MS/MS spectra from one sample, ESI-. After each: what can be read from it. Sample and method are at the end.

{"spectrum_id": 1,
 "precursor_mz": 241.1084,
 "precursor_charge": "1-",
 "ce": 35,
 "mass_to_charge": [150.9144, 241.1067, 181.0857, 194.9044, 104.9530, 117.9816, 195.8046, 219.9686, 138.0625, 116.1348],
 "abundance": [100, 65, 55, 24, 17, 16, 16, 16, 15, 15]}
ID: Composition C12H17O5-; not identified further. This scan alone may not settle the call. Some main peaks are unassigned, so the spectrum may be mixed. RT = 464 s

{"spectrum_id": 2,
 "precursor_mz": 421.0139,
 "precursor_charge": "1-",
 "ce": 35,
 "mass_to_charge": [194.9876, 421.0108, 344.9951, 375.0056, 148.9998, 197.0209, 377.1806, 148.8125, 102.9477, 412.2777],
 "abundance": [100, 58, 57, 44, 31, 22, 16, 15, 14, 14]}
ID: Tentative formulas, best first: C9H14N2O15P-, score 0.58. Under C9H14N2O15P-: peaks explained: 375.0056 C8H12N2O13P-, 344.9951 C7H10N2O12P-, 197.0209 C5H10O6P-, 194.9876 C3H3N2O8-, 148.9998 C4H6O4P-. Precursor loses CH2O2 to 375.0056. RT = 407 s

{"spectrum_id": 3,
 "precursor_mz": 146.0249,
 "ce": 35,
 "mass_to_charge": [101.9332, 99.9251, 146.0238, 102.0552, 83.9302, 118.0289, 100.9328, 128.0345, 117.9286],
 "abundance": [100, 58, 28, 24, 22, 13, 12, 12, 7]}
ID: C8H4NO2-; most likely C8H5NO2 as [M-H]-. No structure assigned. Some main peaks are unassigned, so the spectrum may be mixed. The spectrum may be mixed. RT = 360 s

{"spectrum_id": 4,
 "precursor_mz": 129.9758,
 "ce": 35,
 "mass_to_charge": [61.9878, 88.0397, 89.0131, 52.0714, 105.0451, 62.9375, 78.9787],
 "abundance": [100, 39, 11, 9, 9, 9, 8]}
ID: Not annotated. The spectrum may be mixed. RT = 458 s

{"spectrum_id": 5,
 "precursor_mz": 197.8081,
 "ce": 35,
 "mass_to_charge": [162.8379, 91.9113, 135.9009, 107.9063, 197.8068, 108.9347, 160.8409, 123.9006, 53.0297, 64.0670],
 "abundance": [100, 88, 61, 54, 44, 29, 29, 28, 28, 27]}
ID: Reads as inorganic or metal-containing ion. The spectrum may be mixed. RT = 428 s

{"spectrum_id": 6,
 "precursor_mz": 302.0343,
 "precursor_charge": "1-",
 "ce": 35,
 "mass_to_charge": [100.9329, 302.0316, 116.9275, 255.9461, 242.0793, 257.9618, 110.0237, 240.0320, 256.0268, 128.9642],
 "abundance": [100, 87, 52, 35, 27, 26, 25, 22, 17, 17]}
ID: Precursor loses CH2O2 to 256.0268. RT = 483 s

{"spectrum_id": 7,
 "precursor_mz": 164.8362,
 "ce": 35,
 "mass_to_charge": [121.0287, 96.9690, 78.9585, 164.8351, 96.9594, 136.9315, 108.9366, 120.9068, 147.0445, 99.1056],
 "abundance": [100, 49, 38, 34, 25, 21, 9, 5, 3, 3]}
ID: Reads as inorganic or metal-containing ion. The spectrum may be mixed. RT = 439 s

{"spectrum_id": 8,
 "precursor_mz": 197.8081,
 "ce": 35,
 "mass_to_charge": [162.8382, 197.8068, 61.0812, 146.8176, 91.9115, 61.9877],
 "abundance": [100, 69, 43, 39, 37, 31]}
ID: Reads as inorganic or metal-containing ion. The spectrum may be mixed. RT = 475 s

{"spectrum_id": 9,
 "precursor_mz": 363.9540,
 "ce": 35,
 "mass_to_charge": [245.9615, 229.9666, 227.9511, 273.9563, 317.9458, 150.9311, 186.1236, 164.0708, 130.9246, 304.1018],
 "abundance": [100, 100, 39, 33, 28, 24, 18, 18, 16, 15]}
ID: Reads as inorganic or metal-containing ion. RT = 476 s

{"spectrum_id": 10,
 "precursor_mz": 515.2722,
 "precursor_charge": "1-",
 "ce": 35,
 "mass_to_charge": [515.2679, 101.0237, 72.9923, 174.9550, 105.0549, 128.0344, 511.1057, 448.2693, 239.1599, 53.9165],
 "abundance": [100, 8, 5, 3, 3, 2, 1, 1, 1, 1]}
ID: No annotation. RT = 472 s

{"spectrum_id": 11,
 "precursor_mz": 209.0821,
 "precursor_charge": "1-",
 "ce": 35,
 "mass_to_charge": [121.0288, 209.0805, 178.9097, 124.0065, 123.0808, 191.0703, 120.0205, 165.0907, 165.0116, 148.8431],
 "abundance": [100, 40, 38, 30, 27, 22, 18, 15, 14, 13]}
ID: C11H13O4-; most likely C11H14O4 as [M-H]-. No structure assigned. RT = 463 s.
Peaks: 120.0205 = C7H4O2-• | 121.0288 = C7H5O2- | 123.0808 = C8H11O- | 165.0907 = C10H13O2- | 191.0703 = C11H11O3- | 209.0805 = C11H13O4- precursor

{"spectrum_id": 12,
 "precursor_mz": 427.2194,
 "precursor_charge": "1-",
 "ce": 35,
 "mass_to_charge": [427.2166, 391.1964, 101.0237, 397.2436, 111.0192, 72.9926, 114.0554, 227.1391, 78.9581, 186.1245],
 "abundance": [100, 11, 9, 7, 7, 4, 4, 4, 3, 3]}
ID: Precursor loses 2 H2O to 391.1964. RT = 450 s

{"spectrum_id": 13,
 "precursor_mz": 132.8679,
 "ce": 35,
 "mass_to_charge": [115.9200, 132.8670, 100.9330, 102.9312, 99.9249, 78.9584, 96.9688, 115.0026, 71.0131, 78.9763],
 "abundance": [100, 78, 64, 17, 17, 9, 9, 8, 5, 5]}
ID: Unassigned. The spectrum may be mixed. RT = 369 s

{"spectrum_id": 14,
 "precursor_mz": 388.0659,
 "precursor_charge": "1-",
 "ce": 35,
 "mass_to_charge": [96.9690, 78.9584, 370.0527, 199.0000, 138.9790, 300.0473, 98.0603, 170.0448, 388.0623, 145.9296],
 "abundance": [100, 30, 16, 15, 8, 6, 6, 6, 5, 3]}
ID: [M-H]- of C11H20NO12P; best candidate, uncertain: 5-N-Acetyl-9-O-phospho-neuraminic acid, CC(=O)NC1C(O)CC(O)(C(=O)O)OC1C(O)C(O)COP(=O)(O)O. Likely class: Organooxygen compounds. RT = 470 s.
Candidates for C11H20NO12P [M-H]-, with the chance of each: 5-N-Acetyl-9-O-phospho-neuraminic acid, CC(=O)NC1C(O)CC(O)(C(=O)O)OC1C(O)C(O)COP(=O)(O)O 69% | CC(=O)NC(C(O)CC(=O)C(=O)O)C(O)C(O)C(O)COP(=O)(O)O 14% | none of these 17%
Peaks: 78.9584 = O3P- | 96.9690 = H2O4P- | 98.0603 = C5H8NO- | 138.9790 = C2H4O5P- | 170.0448 = C7H8NO4- | 199.0000 = C4H8O7P- | 300.0473 = C8H15NO9P- | 370.0527 = C11H17NO11P- | 388.0623 = C11H19NO12P- precursor

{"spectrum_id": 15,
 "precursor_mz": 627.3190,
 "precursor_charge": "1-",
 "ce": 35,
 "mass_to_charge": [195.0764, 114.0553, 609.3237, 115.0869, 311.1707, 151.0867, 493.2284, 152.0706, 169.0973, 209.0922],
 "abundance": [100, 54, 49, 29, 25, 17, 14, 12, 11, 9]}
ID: No confident match or formula. RT = 483 s

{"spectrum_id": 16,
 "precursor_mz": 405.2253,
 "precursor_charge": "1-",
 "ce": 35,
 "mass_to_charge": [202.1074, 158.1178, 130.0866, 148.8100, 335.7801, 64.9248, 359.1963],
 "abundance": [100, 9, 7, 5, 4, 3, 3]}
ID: The ion at 202.1074 would be the monomer if this is a proton-bound dimer. Tentative formulas, best first: C18H33N2O8-, score 0.70. Under C18H33N2O8-: assigned ions: 202.1074 C9H16NO4-, 158.1178 C8H16NO2-, 130.0866 C6H12NO2-. RT = 483 s

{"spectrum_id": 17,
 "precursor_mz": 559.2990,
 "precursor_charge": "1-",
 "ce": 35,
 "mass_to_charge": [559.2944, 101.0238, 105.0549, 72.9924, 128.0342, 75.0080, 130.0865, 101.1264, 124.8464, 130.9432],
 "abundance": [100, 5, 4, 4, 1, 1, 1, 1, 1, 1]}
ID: No annotation. RT = 479 s

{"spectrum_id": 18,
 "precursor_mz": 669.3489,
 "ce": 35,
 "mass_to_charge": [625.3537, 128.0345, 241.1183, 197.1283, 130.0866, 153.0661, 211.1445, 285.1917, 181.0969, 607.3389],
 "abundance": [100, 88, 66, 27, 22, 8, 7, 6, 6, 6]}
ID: Tentative formulas, best first: C28H54N4O12P-, score 0.27. Precursor loses CO2 to 625.3537. RT = 487 s

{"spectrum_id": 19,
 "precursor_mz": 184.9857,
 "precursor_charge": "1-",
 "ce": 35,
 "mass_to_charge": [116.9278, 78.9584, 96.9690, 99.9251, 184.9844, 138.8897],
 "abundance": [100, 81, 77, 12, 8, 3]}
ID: Composition C3H6O7P-; not identified further. RT = 412 s.
Peaks: 78.9584 = O3P- | 96.9690 = H2O4P- | 184.9844 = C3H6O7P- precursor

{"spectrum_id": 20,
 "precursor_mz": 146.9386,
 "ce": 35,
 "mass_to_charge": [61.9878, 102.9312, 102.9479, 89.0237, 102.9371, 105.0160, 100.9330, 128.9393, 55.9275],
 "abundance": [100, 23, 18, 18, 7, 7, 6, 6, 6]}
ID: Not annotated. The spectrum may be mixed. RT = 454 s

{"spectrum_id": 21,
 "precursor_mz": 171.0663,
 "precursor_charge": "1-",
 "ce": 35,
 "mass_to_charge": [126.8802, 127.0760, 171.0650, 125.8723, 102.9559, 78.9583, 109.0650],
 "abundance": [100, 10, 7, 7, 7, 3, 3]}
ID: Ion formula probably C8H11O4-. The call may need more than this one scan. Some main peaks are unassigned, so the spectrum may be mixed. RT = 440 s

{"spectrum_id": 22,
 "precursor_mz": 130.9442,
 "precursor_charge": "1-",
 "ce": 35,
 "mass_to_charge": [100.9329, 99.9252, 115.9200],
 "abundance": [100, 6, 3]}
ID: Reads as inorganic or metal-containing ion. RT = 372 s

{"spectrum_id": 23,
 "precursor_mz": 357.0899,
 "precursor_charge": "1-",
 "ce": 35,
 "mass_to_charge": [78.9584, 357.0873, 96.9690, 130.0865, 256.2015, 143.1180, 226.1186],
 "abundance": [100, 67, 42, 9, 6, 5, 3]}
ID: Likely Phosphopantetheine, CC(C)(COP(=O)(O)O)C(O)C(=O)NCCC(=O)NCCS (C11H23N2O7PS, [M-H]-). Likely class: Organic phosphoric acids and derivatives. RT = 468 s.
Candidates for C11H23N2O7PS [M-H]-, with the chance of each: Phosphopantetheine, CC(C)(COP(=O)(O)O)C(O)C(=O)NCCC(=O)NCCS 76% | none of these 24%
Peaks: 78.9584 = O3P- metaphosphate | 96.9690 = H2O4P- dihydrogen phosphate | 130.0865 = C6H12NO2- | 143.1180 = C7H15N2O- | 357.0873 = C11H22N2O7PS- precursor

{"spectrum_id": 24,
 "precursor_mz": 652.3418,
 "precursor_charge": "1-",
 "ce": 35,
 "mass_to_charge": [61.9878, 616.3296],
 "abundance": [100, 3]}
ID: Tentative formulas, best first: C37H51NO7P-, score 0.57. RT = 482 s

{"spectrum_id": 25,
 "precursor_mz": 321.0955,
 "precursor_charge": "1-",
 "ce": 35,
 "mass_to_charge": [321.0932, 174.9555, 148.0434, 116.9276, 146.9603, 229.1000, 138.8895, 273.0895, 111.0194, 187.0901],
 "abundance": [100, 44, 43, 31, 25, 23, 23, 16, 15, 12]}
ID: Ion formula probably C12H21N2O4S2-. RT = 461 s

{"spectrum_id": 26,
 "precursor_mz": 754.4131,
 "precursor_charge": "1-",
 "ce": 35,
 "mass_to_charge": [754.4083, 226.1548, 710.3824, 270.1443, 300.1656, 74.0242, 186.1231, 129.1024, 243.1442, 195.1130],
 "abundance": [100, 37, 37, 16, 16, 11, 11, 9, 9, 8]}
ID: Unknown. RT = 463 s

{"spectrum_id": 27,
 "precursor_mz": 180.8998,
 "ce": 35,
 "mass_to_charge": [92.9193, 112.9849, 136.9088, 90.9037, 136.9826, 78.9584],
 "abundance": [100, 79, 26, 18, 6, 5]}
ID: Reads as inorganic or metal-containing ion. The spectrum may be mixed. RT = 387 s

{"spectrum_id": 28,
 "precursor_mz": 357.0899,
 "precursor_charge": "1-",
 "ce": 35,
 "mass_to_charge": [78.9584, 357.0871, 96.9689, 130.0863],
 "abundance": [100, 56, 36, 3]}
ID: Tentatively Phosphopantetheine, CC(C)(COP(=O)(O)O)C(O)C(=O)NCCC(=O)NCCS or a related isomer (C11H23N2O7PS, [M-H]-). RT = 444 s.
Candidates for C11H23N2O7PS [M-H]-, with the chance of each: Phosphopantetheine, CC(C)(COP(=O)(O)O)C(O)C(=O)NCCC(=O)NCCS 42% | 4'-Phosphopantetheine, CC(C)(COO[PH](=O)O)C(O)C(=O)NCCC(=O)NCCS 4% | none of these 54%
Peaks: 78.9584 = O3P- | 96.9689 = H2O4P- | 357.0871 = C11H22N2O7PS- precursor

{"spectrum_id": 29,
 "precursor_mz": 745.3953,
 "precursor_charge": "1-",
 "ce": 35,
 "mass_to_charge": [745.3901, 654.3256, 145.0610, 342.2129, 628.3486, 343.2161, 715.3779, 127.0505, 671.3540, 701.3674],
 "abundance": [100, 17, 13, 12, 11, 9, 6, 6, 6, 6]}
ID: Precursor loses CH2O to 715.3779, C3H9NO2 to 654.3256. RT = 453 s

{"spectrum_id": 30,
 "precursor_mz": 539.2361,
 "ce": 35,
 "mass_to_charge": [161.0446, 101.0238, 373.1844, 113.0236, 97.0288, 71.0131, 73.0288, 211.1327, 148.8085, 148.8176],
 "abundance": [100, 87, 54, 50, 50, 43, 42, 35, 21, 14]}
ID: Ion formula probably C23H39O14-. The spectrum may be mixed. RT = 468 s.
Peaks: 71.0131 = C3H3O2- | 73.0288 = C3H5O2- | 97.0288 = C5H5O2- | 101.0238 = C4H5O3- | 113.0236 = C5H5O3- | 161.0446 = C6H9O5- | 211.1327 = C12H19O3- | 373.1844 = C18H29O8-

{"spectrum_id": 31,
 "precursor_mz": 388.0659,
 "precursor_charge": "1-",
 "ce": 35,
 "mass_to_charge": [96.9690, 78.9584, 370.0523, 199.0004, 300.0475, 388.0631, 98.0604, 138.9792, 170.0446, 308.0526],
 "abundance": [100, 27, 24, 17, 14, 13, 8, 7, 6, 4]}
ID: [M-H]- of C11H20NO12P; best candidate, uncertain: 5-N-Acetyl-9-O-phospho-neuraminic acid, CC(=O)NC1C(O)CC(O)(C(=O)O)OC1C(O)C(O)COP(=O)(O)O. Likely class: Organooxygen compounds. RT = 422 s.
Candidates for C11H20NO12P [M-H]-, with the chance of each: 5-N-Acetyl-9-O-phospho-neuraminic acid, CC(=O)NC1C(O)CC(O)(C(=O)O)OC1C(O)C(O)COP(=O)(O)O 69% | CC(=O)NC(C(O)CC(=O)C(=O)O)C(O)C(O)C(O)COP(=O)(O)O 14% | none of these 17%
Peaks: 78.9584 = O3P- | 96.9690 = H2O4P- | 98.0604 = C5H8NO- | 138.9792 = C2H4O5P- | 170.0446 = C7H8NO4- | 199.0004 = C4H8O7P- | 300.0475 = C8H15NO9P- | 308.0526 = C10H15NO8P- | 370.0523 = C11H17NO11P- | 388.0631 = C11H19NO12P- precursor

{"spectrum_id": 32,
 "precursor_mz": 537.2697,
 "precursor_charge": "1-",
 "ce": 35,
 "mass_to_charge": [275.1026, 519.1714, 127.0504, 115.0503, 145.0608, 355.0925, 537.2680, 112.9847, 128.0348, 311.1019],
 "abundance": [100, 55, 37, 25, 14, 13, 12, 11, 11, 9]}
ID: Unassigned. RT = 468 s

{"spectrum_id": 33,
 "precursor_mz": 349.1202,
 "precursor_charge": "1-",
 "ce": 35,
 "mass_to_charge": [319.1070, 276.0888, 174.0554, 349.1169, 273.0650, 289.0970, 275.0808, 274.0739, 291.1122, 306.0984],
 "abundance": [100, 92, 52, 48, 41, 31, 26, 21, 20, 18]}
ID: Ion formula probably C20H17N2O4-. RT = 437 s.
Peaks: 174.0554 = C10H8NO2- | 273.0650 = C17H9N2O2- | 274.0739 = C17H10N2O2-• | 275.0808 = C17H11N2O2- | 276.0888 = C17H12N2O2-• | 289.0970 = C18H13N2O2- | 291.1122 = C18H15N2O2- | 306.0984 = C18H14N2O3-• | 319.1070 = C19H15N2O3- | 349.1169 = C20H17N2O4- precursor

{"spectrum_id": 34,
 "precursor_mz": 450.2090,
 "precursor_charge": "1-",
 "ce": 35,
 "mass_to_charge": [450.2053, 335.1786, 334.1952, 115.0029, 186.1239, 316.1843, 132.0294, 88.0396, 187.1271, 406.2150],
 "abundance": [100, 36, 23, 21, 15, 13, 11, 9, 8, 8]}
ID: Composition C21H29N4O7-; not identified further. The selected precursor is its M+1 isotope peak. RT = 477 s

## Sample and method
Organism: Homo sapiens
Mass spectrometer: Thermo Fusion Tribrid Orbitrap
Study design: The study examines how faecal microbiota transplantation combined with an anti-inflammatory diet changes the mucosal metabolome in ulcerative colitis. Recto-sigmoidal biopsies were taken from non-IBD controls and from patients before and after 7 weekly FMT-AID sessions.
Sample metadata: treatment: none (non-IBD control); material: colon biopsy; clinical group: non-IBD control; sample source: Biopsy; factor: Control
Title: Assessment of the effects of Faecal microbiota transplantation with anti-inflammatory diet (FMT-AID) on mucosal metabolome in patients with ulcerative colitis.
